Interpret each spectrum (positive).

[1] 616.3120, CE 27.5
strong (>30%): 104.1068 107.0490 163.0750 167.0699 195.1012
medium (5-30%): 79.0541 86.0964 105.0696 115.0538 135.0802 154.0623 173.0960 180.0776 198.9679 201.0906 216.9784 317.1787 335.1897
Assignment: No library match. No formula scored well. Small ions: 135.0802 C9H11O+, 115.0538 C9H7+, 107.0490 C7H7O+, 105.0696 C8H9+, 104.1068 C5H14NO+, 86.0964 C5H12N+, 79.0541 C6H7+.

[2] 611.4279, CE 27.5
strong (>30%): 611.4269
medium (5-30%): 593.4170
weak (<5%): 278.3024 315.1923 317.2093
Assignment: C36H60NaO6+; most likely C36H60O6 as [M+Na]+. No structure assigned. Confidence 0.85.
Assigned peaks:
m/z 611.4269 C36H60NaO6+ (precursor)
m/z 593.4170 C36H58NaO5+ (loss of H2O)
m/z 317.2093 C18H30NaO3+
m/z 315.1923 C18H28NaO3+

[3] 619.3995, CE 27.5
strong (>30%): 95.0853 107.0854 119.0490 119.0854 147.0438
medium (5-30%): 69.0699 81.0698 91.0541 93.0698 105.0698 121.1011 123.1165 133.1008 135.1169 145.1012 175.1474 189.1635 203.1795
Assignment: [M+H]+ of C39H54O6; a weak lead is 3-O-cis-Coumaroylmaslinic acid, CC1(C)CCC2(C(=O)O)CCC3(C)C(=CCC4C5(C)CC(O)C(OC(=O)C=Cc6ccc(O)cc6)C(C)(C)C5CCC43C)C2C1 or something close to it. Confidence 0.51.
Assigned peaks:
m/z 203.1795 C15H23+
m/z 189.1635 C14H21+
m/z 175.1474 C13H19+
m/z 147.0438 C9H7O2+
m/z 145.1012 C11H13+
m/z 135.1169 C10H15+
m/z 133.1008 C10H13+
m/z 123.1165 C9H15+
m/z 121.1011 C9H13+
m/z 119.0854 C9H11+
m/z 119.0490 C8H7O+
m/z 107.0854 C8H11+
m/z 105.0698 C8H9+
m/z 95.0853 C7H11+
m/z 93.0698 C7H9+
m/z 91.0541 C7H7+
m/z 81.0698 C6H9+
m/z 69.0699 C5H9+
Possible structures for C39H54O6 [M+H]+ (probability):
3-O-cis-Coumaroylmaslinic acid, CC1(C)CCC2(C(=O)O)CCC3(C)C(=CCC4C5(C)CC(O)C(OC(=O)C=Cc6ccc(O)cc6)C(C)(C)C5CCC43C)C2C1, p=12%
CC1CCC2(C(=O)O)CCC3(C)C(=CCC4C5(C)CC(O)C(OC(=O)C=Cc6ccc(O)cc6)C(C)(C)C5CCC43C)C2C1C, p=7%
coumaroylhederagenin, CC1(C)CCC2(C(=O)O)CCC3(C)C(=CCC4C5(C)CCC(O)C(C)(COC(=O)C=Cc6ccc(O)cc6)C5CCC43C)C2C1, p=3%
not listed, p=78%

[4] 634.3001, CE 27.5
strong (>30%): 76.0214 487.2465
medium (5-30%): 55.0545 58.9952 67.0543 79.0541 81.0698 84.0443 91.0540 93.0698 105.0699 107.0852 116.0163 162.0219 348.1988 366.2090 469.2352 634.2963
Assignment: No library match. No formula scored well. Small ions: 107.0852 C8H11+, 105.0699 C8H9+, 93.0698 C7H9+, 91.0540 C7H7+, 84.0443 C4H6NO+, 81.0698 C6H9+, 79.0541 C6H7+, 67.0543 C5H7+, 55.0545 C4H7+.

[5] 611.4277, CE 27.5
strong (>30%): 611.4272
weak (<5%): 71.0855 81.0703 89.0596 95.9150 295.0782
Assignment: Ion formula probably C36H60NaO6+. Confidence 0.71.
Assigned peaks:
m/z 611.4272 C36H60NaO6+ (precursor)
m/z 81.0703 C6H9+
m/z 71.0855 C5H11+

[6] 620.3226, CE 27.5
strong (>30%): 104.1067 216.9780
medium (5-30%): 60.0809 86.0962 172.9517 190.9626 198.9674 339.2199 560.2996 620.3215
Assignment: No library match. No formula scored well. Small ions: 104.1067 C5H14NO+, 86.0962 C5H12N+, 60.0809 C3H10N+.

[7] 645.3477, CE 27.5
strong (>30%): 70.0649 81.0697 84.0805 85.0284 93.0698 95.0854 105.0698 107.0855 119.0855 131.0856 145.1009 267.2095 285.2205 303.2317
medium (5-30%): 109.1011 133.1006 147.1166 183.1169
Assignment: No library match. No formula scored well. Small ions: 147.1166 C11H15+, 145.1009 C11H13+, 133.1006 C10H13+, 131.0856 C10H11+, 119.0855 C9H11+, 109.1011 C8H13+, 107.0855 C8H11+, 105.0698 C8H9+, 95.0854 C7H11+, 93.0698 C7H9+, 85.0284 C4H5O2+, 84.0805 C5H10N+, 81.0697 C6H9+, 70.0649 C4H8N+.

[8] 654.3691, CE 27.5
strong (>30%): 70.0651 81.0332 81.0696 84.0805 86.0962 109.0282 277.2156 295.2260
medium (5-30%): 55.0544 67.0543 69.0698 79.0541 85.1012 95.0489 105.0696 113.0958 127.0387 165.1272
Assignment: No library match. Tentative formulas, best first: C30H56NO14+ (score 0.81, explains 100%). Under C30H56NO14+: peaks explained: 295.2260 C18H31O3+, 277.2156 C18H29O2+, 165.1272 C11H17O+, 127.0387 C6H7O3+, 113.0958 C7H13O+, 109.0282 C6H5O2+, 105.0696 C8H9+, 95.0489 C6H7O+, 85.1012 C6H13+, 81.0696 C6H9+, 81.0332 C5H5O+, 79.0541 C6H7+, 69.0698 C5H9+, 67.0543 C5H7+, 55.0544 C4H7+.

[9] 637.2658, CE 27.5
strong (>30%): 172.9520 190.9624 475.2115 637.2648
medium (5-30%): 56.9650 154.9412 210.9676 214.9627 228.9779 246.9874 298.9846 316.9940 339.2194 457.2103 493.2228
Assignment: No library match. Tentative formulas, best first: C30H48NaO9P2+ (score 0.09, explains 88%). Precursor loses C6H10O5 to 475.2115.

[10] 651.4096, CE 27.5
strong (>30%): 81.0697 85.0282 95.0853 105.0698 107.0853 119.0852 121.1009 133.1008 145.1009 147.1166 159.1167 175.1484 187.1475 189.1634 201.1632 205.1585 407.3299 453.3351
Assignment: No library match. No formula scored well. Small ions: 159.1167 C12H15+, 147.1166 C11H15+, 145.1009 C11H13+, 133.1008 C10H13+, 121.1009 C9H13+, 119.0852 C9H11+, 107.0853 C8H11+, 105.0698 C8H9+, 95.0853 C7H11+, 85.0282 C4H5O2+, 81.0697 C6H9+.

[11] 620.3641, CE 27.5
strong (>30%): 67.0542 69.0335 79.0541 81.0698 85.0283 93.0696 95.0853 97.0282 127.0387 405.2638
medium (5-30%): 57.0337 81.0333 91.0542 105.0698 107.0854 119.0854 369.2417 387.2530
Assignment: [M+NH4]+ of C30H50O12; a weak lead is CCC=CCC=CCC=CCCCCCCCC(=O)OCC1OC(CO)(OC2OC(CO)C(O)C(O)C2O)C(O)C1O or something close to it. Confidence 0.51.
Assigned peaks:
m/z 127.0387 C6H7O3+
m/z 119.0854 C9H11+
m/z 107.0854 C8H11+
m/z 105.0698 C8H9+
m/z 97.0282 C5H5O2+
m/z 95.0853 C7H11+
m/z 93.0696 C7H9+
m/z 91.0542 C7H7+
m/z 85.0283 C4H5O2+
m/z 81.0698 C6H9+
m/z 81.0333 C5H5O+
m/z 79.0541 C6H7+
m/z 69.0335 C4H5O+
m/z 67.0542 C5H7+
m/z 57.0337 C3H5O+
Possible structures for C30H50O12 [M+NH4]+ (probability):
CCC=CCC=CCC=CCCCCCCCC(=O)OCC1OC(CO)(OC2OC(CO)C(O)C(O)C2O)C(O)C1O, p=7%
CCC=CCC=CCC=CCCCCCCCC(=O)OCC1OC(OC2(CO)OC(CO)C(O)C2O)C(O)C(O)C1O, p=7%
CCC=CCC=CCC=CCCCCCCCC(=O)OCC1(OC2OC(CO)C(O)C(O)C2O)OC(CO)C(O)C1O, p=7%
not listed, p=79%

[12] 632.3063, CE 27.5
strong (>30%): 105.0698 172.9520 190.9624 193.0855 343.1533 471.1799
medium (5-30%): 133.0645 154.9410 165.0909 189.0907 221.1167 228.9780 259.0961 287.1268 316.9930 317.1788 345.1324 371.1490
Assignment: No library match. No formula scored well. Small ions: 165.0909 C10H13O2+, 105.0698 C8H9+.

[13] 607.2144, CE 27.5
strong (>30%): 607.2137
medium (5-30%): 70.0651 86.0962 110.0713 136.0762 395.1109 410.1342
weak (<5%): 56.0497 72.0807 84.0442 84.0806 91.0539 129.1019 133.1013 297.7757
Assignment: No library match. No formula scored well. Small ions: 133.1013 C10H13+, 129.1019 C6H13N2O+, 110.0713 C5H8N3+, 91.0539 C7H7+, 86.0962 C5H12N+, 84.0806 C5H10N+, 84.0442 C4H6NO+, 72.0807 C4H10N+, 70.0651 C4H8N+, 56.0497 C3H6N+.

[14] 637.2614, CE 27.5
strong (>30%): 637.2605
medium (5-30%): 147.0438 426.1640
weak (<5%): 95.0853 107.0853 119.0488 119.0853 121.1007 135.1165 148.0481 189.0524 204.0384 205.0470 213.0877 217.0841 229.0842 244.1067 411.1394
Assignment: Ion formula probably C33H42NaO11+. Confidence 0.82.
Assigned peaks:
m/z 637.2605 C33H42NaO11+ (precursor)
m/z 426.1640 C22H27NaO7+•
m/z 411.1394 C21H24NaO7+
m/z 244.1067 C13H17NaO3+•
m/z 213.0877 C12H14NaO2+
m/z 205.0470 C9H10NaO4+
m/z 204.0384 C9H9NaO4+•
m/z 189.0524 C9H10NaO3+
m/z 147.0438 C9H7O2+
m/z 135.1165 C10H15+
m/z 121.1007 C9H13+
m/z 119.0853 C9H11+
m/z 119.0488 C8H7O+
m/z 107.0853 C8H11+
m/z 95.0853 C7H11+

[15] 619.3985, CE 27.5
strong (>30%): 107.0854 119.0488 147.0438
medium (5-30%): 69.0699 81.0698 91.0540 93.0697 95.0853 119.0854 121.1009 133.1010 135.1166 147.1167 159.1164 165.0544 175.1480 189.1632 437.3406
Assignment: [M+H]+ of C39H54O6; a weak lead is 3-O-cis-Coumaroylmaslinic acid, CC1(C)CCC2(C(=O)O)CCC3(C)C(=CCC4C5(C)CC(O)C(OC(=O)C=Cc6ccc(O)cc6)C(C)(C)C5CCC43C)C2C1 or something close to it. Confidence 0.51.
Assigned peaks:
m/z 437.3406 C30H45O2+ (loss of C9H10O4)
m/z 189.1632 C14H21+
m/z 175.1480 C13H19+
m/z 165.0544 C9H9O3+
m/z 159.1164 C12H15+
m/z 147.1167 C11H15+
m/z 147.0438 C9H7O2+
m/z 135.1166 C10H15+
m/z 133.1010 C10H13+
m/z 121.1009 C9H13+
m/z 119.0854 C9H11+
m/z 119.0488 C8H7O+
m/z 107.0854 C8H11+
m/z 95.0853 C7H11+
m/z 93.0697 C7H9+
m/z 91.0540 C7H7+
m/z 81.0698 C6H9+
m/z 69.0699 C5H9+
Possible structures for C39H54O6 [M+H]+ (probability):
3-O-cis-Coumaroylmaslinic acid, CC1(C)CCC2(C(=O)O)CCC3(C)C(=CCC4C5(C)CC(O)C(OC(=O)C=Cc6ccc(O)cc6)C(C)(C)C5CCC43C)C2C1, p=12%
CC1CCC2(C(=O)O)CCC3(C)C(=CCC4C5(C)CC(O)C(OC(=O)C=Cc6ccc(O)cc6)C(C)(C)C5CCC43C)C2C1C, p=7%
coumaroylhederagenin, CC1(C)CCC2(C(=O)O)CCC3(C)C(=CCC4C5(C)CCC(O)C(C)(COC(=O)C=Cc6ccc(O)cc6)C5CCC43C)C2C1, p=3%
not listed, p=78%

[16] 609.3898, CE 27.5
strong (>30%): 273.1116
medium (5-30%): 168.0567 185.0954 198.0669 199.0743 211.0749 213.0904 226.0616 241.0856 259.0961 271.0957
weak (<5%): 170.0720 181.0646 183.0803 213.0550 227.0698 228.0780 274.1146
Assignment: C36H53N2O6+; most likely C36H52N2O6 as [M+H]+. No structure assigned. Class: Benzene and substituted derivatives. Confidence 0.89.
Assigned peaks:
m/z 273.1116 C16H17O4+
m/z 271.0957 C16H15O4+
m/z 259.0961 C15H15O4+
m/z 241.0856 C15H13O3+
m/z 227.0698 C14H11O3+
m/z 213.0904 C14H13O2+
m/z 213.0550 C13H9O3+
m/z 211.0749 C14H11O2+
m/z 199.0743 C13H11O2+
m/z 198.0669 C13H10O2+•
m/z 185.0954 C13H13O+
m/z 183.0803 C13H11O+
m/z 181.0646 C13H9O+
Possible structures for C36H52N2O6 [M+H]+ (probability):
COc1cc(CNC(=O)CCCCC=CC(C)C)cc(-c2cc(CNC(=O)CCCCC=CC(C)C)cc(OC)c2O)c1O, p=30%
COc1c(O)ccc(CNC(=O)CCCCC=CC(C)C)c1-c1c(CNC(=O)CCCCC=CC(C)C)ccc(O)c1OC, p=6%
COc1cc(CNC(=O)CCCCC=CC(C)C)cc(-c2c(CNC(=O)CCCCC=CC(C)C)ccc(O)c2OC)c1O, p=4%
not listed, p=60%

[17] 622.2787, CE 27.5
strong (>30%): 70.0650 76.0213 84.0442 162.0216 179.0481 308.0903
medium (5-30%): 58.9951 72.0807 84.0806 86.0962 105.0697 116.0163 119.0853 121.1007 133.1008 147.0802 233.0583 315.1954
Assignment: Ion formula probably C30H44N3O9S+. Confidence 0.76.
Assigned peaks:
m/z 315.1954 C20H27O3+
m/z 162.0216 C5H8NO3S+
m/z 147.0802 C10H11O+
m/z 133.1008 C10H13+
m/z 121.1007 C9H13+
m/z 119.0853 C9H11+
m/z 116.0163 C4H6NOS+
m/z 105.0697 C8H9+
m/z 86.0962 C5H12N+
m/z 84.0806 C5H10N+
m/z 84.0442 C4H6NO+
m/z 76.0213 C2H6NS+
m/z 72.0807 C4H10N+
m/z 70.0650 C4H8N+
m/z 58.9951 C2H3S+

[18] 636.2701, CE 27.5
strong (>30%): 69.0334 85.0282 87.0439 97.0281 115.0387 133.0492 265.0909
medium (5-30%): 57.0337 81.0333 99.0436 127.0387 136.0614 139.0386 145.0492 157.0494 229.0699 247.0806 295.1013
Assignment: C24H46NO18+; most likely C24H42O18 as [M+NH4]+. No structure assigned. Confidence 0.79.
Assigned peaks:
m/z 295.1013 C11H19O9+
m/z 265.0909 C10H17O8+
m/z 247.0806 C10H15O7+
m/z 229.0699 C10H13O6+
m/z 157.0494 C7H9O4+
m/z 145.0492 C6H9O4+
m/z 139.0386 C7H7O3+
m/z 133.0492 C5H9O4+
m/z 127.0387 C6H7O3+
m/z 115.0387 C5H7O3+
m/z 99.0436 C5H7O2+
m/z 97.0281 C5H5O2+
m/z 87.0439 C4H7O2+
m/z 85.0282 C4H5O2+
m/z 81.0333 C5H5O+
m/z 69.0334 C4H5O+
m/z 57.0337 C3H5O+

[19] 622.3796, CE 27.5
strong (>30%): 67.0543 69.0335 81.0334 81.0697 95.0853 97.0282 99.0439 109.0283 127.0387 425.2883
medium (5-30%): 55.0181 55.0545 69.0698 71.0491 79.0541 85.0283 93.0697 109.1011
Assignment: [M+NH4]+ of C30H52O12; a weak lead is CCCCCC=CCC=CCCCCCCCC(=O)OCC1OC(OC2OC(CO)C(O)C(O)C2O)C(O)C(O)C1O or something close to it. Confidence 0.52.
Assigned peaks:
m/z 425.2883 C24H41O6+ (loss of C6H15NO6)
m/z 127.0387 C6H7O3+
m/z 109.1011 C8H13+
m/z 109.0283 C6H5O2+
m/z 99.0439 C5H7O2+
m/z 97.0282 C5H5O2+
m/z 95.0853 C7H11+
m/z 93.0697 C7H9+
m/z 85.0283 C4H5O2+
m/z 81.0697 C6H9+
m/z 81.0334 C5H5O+
m/z 79.0541 C6H7+
m/z 71.0491 C4H7O+
m/z 69.0698 C5H9+
m/z 69.0335 C4H5O+
m/z 67.0543 C5H7+
m/z 55.0545 C4H7+
m/z 55.0181 C3H3O+
Possible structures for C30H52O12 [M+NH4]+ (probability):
CCCCCC=CCC=CCCCCCCCC(=O)OCC1(OC2OC(CO)C(O)C(O)C2O)OC(CO)C(O)C1O, p=6%
CCCCCC=CCC=CCCCCCCCC(=O)OCC1OC(OC2(CO)OC(CO)C(O)C2O)C(O)C(O)C1O, p=6%
CCCCCC=CCC=CCCCCCCCC(=O)OCC1OC(CO)(OC2OC(CO)C(O)C(O)C2O)C(O)C1O, p=3%
CCCCCC=CCC=CCCCCCCCC(=O)OCC1OC(OC2OC(CO)C(O)C(O)C2O)C(O)C(O)C1O, p=3%
not listed, p=82%

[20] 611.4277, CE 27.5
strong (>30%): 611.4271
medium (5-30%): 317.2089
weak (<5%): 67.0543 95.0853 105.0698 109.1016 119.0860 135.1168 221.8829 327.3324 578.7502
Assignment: Ion formula probably C36H60NaO6+. Confidence 0.74.
Assigned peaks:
m/z 611.4271 C36H60NaO6+ (precursor)
m/z 317.2089 C18H30NaO3+
m/z 135.1168 C10H15+
m/z 119.0860 C9H11+
m/z 109.1016 C8H13+
m/z 105.0698 C8H9+
m/z 95.0853 C7H11+
m/z 67.0543 C5H7+

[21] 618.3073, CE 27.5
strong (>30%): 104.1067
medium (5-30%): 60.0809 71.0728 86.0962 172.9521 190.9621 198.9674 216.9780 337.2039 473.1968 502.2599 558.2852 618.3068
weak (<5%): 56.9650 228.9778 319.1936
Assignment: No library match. No formula scored well. Precursor loses C2H4O2 to 558.2852. Small ions: 104.1067 C5H14NO+, 86.0962 C5H12N+, 60.0809 C3H10N+.

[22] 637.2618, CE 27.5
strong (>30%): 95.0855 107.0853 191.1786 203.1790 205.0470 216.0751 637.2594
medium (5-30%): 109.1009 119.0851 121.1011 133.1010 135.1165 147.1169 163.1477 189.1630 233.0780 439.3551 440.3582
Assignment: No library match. Tentative formulas, best first: C33H42NaO11+ (score 0.32, explains 91%); C30H46KO12+ (score 0.11, explains 91%). Small ions: 163.1477 C12H19+, 147.1169 C11H15+, 135.1165 C10H15+, 133.1010 C10H13+, 121.1011 C9H13+, 119.0851 C9H11+, 109.1009 C8H13+, 107.0853 C8H11+, 95.0855 C7H11+.

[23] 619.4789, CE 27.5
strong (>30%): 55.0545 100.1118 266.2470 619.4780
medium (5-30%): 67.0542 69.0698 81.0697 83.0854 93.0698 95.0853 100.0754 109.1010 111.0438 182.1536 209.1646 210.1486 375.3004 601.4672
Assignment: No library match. Tentative formulas, best first: C35H63N4O5+ (score 0.72, explains 100%). Top candidate: [M+H]+ of C35H62N4O5. Under C35H63N4O5+: main product ions: 601.4672 C35H61N4O4+, 375.3004 C23H39N2O2+, 266.2470 C17H32NO+, 210.1486 C12H20NO2+, 209.1646 C12H21N2O+, 182.1536 C11H20NO+, 111.0438 C6H7O2+, 109.1010 C8H13+, 100.1118 C6H14N+, 100.0754 C5H10NO+, 95.0853 C7H11+, 93.0698 C7H9+, 83.0854 C6H11+, 81.0697 C6H9+, 69.0698 C5H9+, 67.0542 C5H7+, 55.0545 C4H7+. Precursor loses H2O to 601.4672.

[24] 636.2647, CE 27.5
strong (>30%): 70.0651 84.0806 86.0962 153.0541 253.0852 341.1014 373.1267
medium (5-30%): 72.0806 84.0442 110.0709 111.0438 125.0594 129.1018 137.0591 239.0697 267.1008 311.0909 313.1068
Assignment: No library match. Tentative formulas, best first: C31H42NO13+ (score 0.70, explains 92%). Under C31H42NO13+: fragment formulas: 373.1267 C20H21O7+, 341.1014 C19H17O6+, 313.1068 C18H17O5+, 311.0909 C18H15O5+, 267.1008 C17H15O3+, 253.0852 C16H13O3+, 239.0697 C15H11O3+, 153.0541 C8H9O3+, 137.0591 C8H9O2+, 125.0594 C7H9O2+, 111.0438 C6H7O2+.

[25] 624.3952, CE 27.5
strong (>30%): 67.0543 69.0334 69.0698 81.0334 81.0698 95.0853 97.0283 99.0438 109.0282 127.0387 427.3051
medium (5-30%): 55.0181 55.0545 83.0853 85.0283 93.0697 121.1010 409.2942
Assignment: [M+NH4]+ of C30H54O12; a weak lead is CCCCCCCCC=CCCCCCCCC(=O)OCC1OC(OC2OC(CO)C(O)C(O)C2O)C(O)C(O)C1O or something close to it. Confidence 0.51.
Assigned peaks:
m/z 427.3051 C24H43O6+ (loss of C6H15NO6)
m/z 127.0387 C6H7O3+
m/z 121.1010 C9H13+
m/z 109.0282 C6H5O2+
m/z 99.0438 C5H7O2+
m/z 97.0283 C5H5O2+
m/z 95.0853 C7H11+
m/z 93.0697 C7H9+
m/z 85.0283 C4H5O2+
m/z 83.0853 C6H11+
m/z 81.0698 C6H9+
m/z 81.0334 C5H5O+
m/z 69.0698 C5H9+
m/z 69.0334 C4H5O+
m/z 67.0543 C5H7+
m/z 55.0545 C4H7+
m/z 55.0181 C3H3O+

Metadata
Source given for the study: Manihot esculenta
MS platform: Q Exactive
Title: Reference metabolome of Manihot esculenta, several tissues, redundant spectra removed
